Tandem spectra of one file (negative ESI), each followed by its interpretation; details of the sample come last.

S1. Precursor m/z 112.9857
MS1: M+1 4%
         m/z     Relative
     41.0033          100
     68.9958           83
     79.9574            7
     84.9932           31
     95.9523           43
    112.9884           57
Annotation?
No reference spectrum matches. No confident formula. Losses from the precursor: CO2 to 68.9958. Low-mass fragments fit 41.0033 C2HO-. RT 58 s. Energy setting: 77.

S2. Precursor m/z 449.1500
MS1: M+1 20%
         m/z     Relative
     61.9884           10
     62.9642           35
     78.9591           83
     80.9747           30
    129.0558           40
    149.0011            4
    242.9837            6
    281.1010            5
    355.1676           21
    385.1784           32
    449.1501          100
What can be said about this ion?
Best ion formula, uncertain: C19H31O8P2-. (p = 0.79). RT 57 s. Energy setting: 77.
Fragment ions: 78.9591: O3P-; 80.9747: H2O3P-; 129.0558: C6H9O3-; 149.0011: C4H6O4P-; 242.9837: C5H9O7P2-; 355.1676: C18H28O5P- (CH3O3P lost); 449.1501: precursor

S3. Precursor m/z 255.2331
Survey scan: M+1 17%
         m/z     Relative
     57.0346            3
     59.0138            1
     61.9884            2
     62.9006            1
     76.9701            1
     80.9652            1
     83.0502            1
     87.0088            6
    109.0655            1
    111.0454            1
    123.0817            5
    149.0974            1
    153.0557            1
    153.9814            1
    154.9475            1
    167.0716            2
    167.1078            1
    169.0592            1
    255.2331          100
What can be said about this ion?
Best ion formula, uncertain: C16H31O2-. RT 58 s. Energy setting: 77.

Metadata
Species: Mus musculus
Acquired on: Thermo orbitrap exploris 240
Study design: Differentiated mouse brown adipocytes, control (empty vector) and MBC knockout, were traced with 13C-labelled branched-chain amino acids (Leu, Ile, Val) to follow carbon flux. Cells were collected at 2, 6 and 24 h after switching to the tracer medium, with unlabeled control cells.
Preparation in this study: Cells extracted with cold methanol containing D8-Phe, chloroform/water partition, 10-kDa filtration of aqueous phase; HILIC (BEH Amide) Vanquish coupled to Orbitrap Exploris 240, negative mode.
Run details: material: differentiated brown adipocytes; treatment: unlabeled BCAA; genotype: control (empty vector); chromatography: HILIC; ACQUITY UPLC BEH Amide (100 × 2.1mm, 1.7um)
Project: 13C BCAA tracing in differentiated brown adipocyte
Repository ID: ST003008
